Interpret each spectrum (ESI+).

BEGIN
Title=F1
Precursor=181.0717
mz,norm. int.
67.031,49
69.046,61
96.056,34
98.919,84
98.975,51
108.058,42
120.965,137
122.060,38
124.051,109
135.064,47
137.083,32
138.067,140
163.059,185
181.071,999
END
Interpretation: C7H9N4O2+; most likely C7H8N4O2 as [M+H]+. No structure assigned. It comes off at 0.4 min.

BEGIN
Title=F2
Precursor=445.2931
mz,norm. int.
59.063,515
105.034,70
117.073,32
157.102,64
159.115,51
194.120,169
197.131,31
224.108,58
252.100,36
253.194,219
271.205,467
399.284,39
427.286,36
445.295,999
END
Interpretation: Ion formula probably C27H41O5+. The call may need more than this one scan. It comes off at 0.7 min.

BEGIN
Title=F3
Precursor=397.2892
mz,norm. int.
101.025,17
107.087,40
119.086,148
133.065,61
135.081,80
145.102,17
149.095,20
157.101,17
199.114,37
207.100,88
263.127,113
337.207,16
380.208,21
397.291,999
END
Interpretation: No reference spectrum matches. Formula: undetermined. By mass alone: 145.102 C11H13+, 119.086 C9H11+, 107.087 C8H11+. It comes off at 1.4 min.

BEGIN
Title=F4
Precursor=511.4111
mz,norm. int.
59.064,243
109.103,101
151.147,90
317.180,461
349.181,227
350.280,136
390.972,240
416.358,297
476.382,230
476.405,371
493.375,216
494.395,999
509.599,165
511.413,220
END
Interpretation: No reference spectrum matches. Formula: undetermined. By mass alone: 109.103 C8H13+. It comes off at 1.6 min.

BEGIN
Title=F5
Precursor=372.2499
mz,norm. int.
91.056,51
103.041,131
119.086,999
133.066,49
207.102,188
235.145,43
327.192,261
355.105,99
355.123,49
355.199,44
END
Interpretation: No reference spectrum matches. Formula: undetermined. By mass alone: 119.086 C9H11+, 91.056 C7H7+. It comes off at 1.6 min.

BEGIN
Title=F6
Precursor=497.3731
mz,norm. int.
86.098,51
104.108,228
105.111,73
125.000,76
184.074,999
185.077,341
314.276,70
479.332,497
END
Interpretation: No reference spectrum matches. Formula: undetermined. By mass alone: 104.108 C5H14NO+, 86.098 C5H12N+. Possible markers: 104.108 (choline). It comes off at 1.7 min.

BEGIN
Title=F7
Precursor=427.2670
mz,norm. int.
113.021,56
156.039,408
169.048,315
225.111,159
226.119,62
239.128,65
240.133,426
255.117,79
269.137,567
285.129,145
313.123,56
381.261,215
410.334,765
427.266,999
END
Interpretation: Ion formula probably C21H40NaO7+. A better scan would help confirm this. Estimated probability 0.68. It comes off at 2.0 min.
Assigned peaks: 113.021 = C3H6NaO3+; 169.048 = C6H10NaO4+; 225.111 = C10H18NaO4+; 239.128 = C11H20NaO4+; 269.137 = C12H22NaO5+; 381.261 = C20H38NaO5+ loss of CH2O2; 427.266 = C21H40NaO7+ precursor

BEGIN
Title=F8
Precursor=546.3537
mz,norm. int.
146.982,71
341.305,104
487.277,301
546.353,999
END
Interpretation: Ion formula probably C26H54NNaO7P+. A better scan would help confirm this. It comes off at 2.4 min.

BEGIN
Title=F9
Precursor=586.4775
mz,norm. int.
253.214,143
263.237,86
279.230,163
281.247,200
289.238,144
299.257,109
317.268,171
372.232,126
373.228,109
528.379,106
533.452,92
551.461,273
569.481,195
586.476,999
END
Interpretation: Ion formula probably C30H66NO9+. What was isolated is the M+2 isotope of that ion. It comes off at 2.5 min.

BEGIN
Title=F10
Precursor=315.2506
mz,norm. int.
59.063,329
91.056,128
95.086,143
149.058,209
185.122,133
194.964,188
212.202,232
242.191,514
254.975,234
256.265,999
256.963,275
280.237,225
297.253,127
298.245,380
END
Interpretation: Composition C18H35O4+; not identified further. A better scan would help confirm this. It comes off at 2.6 min.

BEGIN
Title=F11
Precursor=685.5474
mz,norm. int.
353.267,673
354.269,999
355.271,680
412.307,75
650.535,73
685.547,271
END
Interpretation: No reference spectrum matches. Ranked ion formulas (unconfirmed): C37H73N4O7+, score 0.09. It comes off at 2.8 min.

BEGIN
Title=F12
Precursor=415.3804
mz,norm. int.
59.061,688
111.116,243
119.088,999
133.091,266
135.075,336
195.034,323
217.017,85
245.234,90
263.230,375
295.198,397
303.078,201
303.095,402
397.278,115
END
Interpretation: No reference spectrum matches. Formula: undetermined. By mass alone: 111.116 C8H15+, 59.061 C2H7N2+. It comes off at 2.9 min.

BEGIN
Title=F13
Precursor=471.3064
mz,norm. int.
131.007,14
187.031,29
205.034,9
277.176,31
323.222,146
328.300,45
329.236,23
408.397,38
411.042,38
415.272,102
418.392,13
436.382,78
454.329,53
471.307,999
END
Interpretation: Composition C24H48KO6+; not identified further. This ion alone may not settle the call. It comes off at 3.5 min.

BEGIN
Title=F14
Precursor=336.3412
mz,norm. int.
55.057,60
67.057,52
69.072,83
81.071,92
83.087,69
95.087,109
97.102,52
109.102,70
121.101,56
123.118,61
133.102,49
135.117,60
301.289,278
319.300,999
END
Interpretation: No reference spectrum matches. Formula: undetermined. By mass alone: 123.118 C9H15+, 121.101 C9H13+, 109.102 C8H13+, 97.102 C7H13+, 95.087 C7H11+, 83.087 C6H11+, 81.071 C6H9+. It comes off at 4.0 min.

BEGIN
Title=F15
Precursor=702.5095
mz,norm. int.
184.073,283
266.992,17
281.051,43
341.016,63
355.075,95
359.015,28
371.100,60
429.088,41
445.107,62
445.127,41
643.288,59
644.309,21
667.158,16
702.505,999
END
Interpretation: Ion formula probably C38H73NO8P+. A better scan would help confirm this. It comes off at 5.1 min.

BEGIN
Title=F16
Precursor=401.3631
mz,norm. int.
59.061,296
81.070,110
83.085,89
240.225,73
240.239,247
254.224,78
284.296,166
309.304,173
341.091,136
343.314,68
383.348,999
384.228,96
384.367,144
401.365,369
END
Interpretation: Ion formula probably C24H49O4+. A better scan would help confirm this. It comes off at 5.2 min.

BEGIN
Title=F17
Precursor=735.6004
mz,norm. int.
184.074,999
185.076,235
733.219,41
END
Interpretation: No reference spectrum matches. Ranked ion formulas (unconfirmed): C40H84N2O7P+, score 0.10. It comes off at 6.8 min.

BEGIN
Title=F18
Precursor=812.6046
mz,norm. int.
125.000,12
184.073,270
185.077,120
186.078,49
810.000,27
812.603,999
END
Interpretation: Likely the lipid PC 38:4 (C46H84NO8P, [M+H]+). What was isolated is the M+2 isotope of that ion. Estimated probability 0.77. It comes off at 7.0 min.

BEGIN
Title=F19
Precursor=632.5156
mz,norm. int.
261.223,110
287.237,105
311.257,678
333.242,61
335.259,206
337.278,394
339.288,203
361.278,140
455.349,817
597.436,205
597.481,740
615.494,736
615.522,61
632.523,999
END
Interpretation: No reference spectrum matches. Formula: undetermined. Neutral losses: NH3 to 615.494, H2O + NH3 to 597.481. It comes off at 7.1 min.

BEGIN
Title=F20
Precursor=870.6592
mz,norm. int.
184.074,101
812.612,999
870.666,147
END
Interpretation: Ion formula probably C49H93NO9P+. This ion alone may not settle the call. It comes off at 7.2 min.

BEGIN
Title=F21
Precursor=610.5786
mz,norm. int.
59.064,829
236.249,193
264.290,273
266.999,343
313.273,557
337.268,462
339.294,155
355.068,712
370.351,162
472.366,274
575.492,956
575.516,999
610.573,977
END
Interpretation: Ion formula probably C38H76NO4+. A better scan would help confirm this. It comes off at 8.1 min.

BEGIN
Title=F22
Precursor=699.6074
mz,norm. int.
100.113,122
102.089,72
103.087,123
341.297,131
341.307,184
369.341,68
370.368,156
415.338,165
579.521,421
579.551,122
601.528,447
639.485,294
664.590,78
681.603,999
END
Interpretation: Ion formula probably C42H83O7+. This ion alone may not settle the call. It comes off at 8.5 min.

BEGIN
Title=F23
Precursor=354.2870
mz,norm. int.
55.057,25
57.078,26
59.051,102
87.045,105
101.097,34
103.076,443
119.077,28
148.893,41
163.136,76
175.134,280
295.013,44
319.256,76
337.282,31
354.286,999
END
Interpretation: C17H40NO6+; most likely C17H36O6 as [M+NH4]+. No structure assigned. Class: Organooxygen compounds. Estimated probability 0.82. It comes off at 9.6 min.
Possible structures for C17H36O6 [M+NH4]+ (probability): CCCCOCCOCCOCOCCOCCOCCCC (0.36); not listed (0.64)
Assigned peaks: 59.051 = C3H7O+; 87.045 = C4H7O2+; 101.097 = C6H13O+; 103.076 = C5H11O2+; 175.134 = C9H19O3+; 354.286 = C17H40NO6+ precursor

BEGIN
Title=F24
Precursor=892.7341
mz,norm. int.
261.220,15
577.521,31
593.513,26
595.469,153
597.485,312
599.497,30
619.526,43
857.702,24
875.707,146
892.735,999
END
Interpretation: Composition C57H98NO6+; not identified further. It comes off at 9.7 min.

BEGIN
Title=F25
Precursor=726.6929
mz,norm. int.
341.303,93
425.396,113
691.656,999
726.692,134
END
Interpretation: Composition C45H92NO5+; not identified further. It comes off at 10.0 min.

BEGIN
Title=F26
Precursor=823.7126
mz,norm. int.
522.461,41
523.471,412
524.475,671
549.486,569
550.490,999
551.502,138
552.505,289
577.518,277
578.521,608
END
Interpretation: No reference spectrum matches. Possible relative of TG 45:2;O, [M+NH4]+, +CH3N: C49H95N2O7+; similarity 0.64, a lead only. Formula: undetermined. It comes off at 10.4 min.

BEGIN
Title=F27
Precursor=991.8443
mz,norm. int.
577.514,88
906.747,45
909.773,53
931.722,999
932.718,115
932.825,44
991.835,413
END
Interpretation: Ion formula probably C63H111N2O6+. This ion alone may not settle the call. Much of the strong signal is not assigned to this ion. It comes off at 10.6 min.

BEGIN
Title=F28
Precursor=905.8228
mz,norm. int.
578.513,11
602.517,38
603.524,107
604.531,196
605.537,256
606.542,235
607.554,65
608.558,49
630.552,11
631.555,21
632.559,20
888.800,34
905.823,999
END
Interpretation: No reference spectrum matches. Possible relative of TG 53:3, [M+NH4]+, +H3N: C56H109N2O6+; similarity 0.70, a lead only. Formula: undetermined. Neutral losses: NH3 to 888.800. It comes off at 10.7 min.

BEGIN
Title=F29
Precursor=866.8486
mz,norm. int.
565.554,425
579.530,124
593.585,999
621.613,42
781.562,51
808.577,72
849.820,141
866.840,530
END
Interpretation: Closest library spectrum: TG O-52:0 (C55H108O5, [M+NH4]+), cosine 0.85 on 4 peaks; too weak to name it. Formula: undetermined. It comes off at 11.5 min.

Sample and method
Source: Homo sapiens
Run details: method: positive mode QTOF; clinical group: bipolar disorder (type I); material: fasted plasma
Project: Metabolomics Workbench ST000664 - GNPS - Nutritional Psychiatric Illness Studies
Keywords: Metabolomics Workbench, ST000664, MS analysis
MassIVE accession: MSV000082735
